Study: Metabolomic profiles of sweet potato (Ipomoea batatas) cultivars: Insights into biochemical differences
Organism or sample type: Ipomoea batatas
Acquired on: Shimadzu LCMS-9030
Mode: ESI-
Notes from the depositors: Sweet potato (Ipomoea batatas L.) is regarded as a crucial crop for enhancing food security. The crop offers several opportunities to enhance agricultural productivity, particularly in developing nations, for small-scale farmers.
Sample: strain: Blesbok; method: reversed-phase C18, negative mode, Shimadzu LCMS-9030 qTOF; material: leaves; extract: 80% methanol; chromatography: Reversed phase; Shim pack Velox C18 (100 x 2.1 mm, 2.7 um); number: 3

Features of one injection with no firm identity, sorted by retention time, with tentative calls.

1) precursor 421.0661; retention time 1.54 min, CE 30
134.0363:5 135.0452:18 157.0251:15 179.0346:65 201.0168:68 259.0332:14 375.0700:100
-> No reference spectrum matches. Candidate ion formulas, none certain: C17H17N4O5S2- 0.09.

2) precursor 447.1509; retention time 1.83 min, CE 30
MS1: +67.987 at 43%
153.0562:100[C8H9O3-] 173.0441:69
-> Best ion formula, uncertain: C19H27O12-. A better scan would help confirm this. (p = 0.88)

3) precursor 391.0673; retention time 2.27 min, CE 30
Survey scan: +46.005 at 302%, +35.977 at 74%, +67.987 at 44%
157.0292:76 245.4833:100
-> Best ion formula, uncertain: C16H16NaO10-. Another ion of the same compound would help confirm this. Much of the strong signal is not assigned to this ion.

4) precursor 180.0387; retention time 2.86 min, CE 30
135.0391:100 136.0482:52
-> The ion is C9H7O4-. What was isolated is the M+1 isotope of that ion.

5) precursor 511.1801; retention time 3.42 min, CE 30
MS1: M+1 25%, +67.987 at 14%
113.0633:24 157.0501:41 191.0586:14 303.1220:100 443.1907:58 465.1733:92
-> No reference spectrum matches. Candidate ion formulas, none certain: C20H35N2O9S2- 0.09. Precursor loses CH2O2 to 465.1733.

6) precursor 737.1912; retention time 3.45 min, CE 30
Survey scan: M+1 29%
191.0558:35[C7H11O6-] 321.0418:23 339.0479:28 513.1050:100[C25H21O12-] 737.1993:28[precursor]
-> C33H37O19-; most likely C33H38O19 as [M-H]-. No structure assigned. (p = 0.84)

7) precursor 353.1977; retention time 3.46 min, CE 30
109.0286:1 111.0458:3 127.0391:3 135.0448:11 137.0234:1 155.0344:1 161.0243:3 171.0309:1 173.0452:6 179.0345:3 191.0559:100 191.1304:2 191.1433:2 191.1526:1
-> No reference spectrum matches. Candidate ion formulas, none certain: C19H29O6- 0.90. Top candidate: [M-H]- of C19H30O6. Assuming C19H29O6-: peaks explained: 191.0559 C7H11O6-, 173.0452 C7H9O5-, 135.0448 C8H7O2-. The spectrum may be mixed.

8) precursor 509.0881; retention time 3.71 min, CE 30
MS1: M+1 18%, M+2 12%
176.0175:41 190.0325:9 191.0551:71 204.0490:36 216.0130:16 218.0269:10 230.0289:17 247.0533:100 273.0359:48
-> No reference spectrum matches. Candidate ion formulas, none certain: C21H21N2O11S- 0.87. Top candidate: [M-H]- of C21H22N2O11S. Assuming C21H21N2O11S-: assigned ions: 273.0359 C9H9N2O8-, 247.0533 C12H11N2O2S-, 230.0289 C12H8NO2S-, 218.0269 C11H8NO2S-, 216.0130 C11H6NO2S-, 204.0490 C11H10NOS-, 191.0551 C7H11O6-, 190.0325 C10H8NOS-, 176.0175 C9H6NOS-.
